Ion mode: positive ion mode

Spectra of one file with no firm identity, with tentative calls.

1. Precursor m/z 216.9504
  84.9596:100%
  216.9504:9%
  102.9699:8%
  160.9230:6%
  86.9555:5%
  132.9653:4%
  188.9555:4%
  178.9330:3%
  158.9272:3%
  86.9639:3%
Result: Likely inorganic or metal-containing ion.

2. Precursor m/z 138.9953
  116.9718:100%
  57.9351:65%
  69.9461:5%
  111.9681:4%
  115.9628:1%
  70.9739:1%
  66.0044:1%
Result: Likely inorganic or metal-containing ion.

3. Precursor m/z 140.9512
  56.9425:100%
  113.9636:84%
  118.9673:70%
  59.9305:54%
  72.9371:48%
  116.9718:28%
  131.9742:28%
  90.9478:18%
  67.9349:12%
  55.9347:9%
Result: Likely inorganic or metal-containing ion.

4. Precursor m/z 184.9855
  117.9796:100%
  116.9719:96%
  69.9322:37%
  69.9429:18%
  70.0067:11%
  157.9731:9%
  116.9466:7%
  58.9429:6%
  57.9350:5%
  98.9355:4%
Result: Likely inorganic or metal-containing ion.

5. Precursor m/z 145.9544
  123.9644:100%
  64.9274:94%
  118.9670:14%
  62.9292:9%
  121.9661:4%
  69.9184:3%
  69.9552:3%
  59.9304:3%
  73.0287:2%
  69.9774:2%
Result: Likely inorganic or metal-containing ion.

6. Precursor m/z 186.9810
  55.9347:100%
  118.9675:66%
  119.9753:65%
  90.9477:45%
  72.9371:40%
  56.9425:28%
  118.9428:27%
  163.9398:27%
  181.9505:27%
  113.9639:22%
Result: Likely inorganic or metal-containing ion.

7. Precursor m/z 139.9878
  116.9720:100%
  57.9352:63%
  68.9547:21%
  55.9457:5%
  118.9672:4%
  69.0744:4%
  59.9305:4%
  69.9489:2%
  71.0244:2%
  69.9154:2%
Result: Likely inorganic or metal-containing ion.

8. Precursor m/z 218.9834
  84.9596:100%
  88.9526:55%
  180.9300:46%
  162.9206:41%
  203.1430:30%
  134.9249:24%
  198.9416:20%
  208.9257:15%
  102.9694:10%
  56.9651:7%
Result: Likely inorganic or metal-containing ion.

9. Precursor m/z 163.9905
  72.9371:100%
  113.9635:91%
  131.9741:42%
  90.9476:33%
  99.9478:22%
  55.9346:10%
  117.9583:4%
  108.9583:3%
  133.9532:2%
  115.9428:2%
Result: Likely inorganic or metal-containing ion.

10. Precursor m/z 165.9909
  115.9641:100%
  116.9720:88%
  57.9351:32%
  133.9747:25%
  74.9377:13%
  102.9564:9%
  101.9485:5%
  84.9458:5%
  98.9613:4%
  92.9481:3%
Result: Likely inorganic or metal-containing ion.

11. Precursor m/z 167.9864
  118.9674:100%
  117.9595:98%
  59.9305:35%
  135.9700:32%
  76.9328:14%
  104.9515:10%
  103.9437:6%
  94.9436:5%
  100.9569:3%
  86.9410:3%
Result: Likely inorganic or metal-containing ion.

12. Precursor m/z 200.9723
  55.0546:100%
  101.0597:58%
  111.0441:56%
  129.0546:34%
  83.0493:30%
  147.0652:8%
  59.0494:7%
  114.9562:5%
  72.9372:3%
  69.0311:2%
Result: No annotation.

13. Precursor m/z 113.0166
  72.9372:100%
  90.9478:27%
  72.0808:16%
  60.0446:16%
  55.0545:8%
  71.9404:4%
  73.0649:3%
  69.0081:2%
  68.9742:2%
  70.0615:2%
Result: Likely inorganic or metal-containing ion.

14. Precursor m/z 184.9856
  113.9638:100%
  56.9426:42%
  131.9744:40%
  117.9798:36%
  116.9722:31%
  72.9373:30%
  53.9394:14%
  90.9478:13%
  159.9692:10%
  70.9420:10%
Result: Likely inorganic or metal-containing ion.

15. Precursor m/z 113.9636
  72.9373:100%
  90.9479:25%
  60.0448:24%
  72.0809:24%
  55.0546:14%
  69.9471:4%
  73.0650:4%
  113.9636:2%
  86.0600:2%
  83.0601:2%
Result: Unassigned.
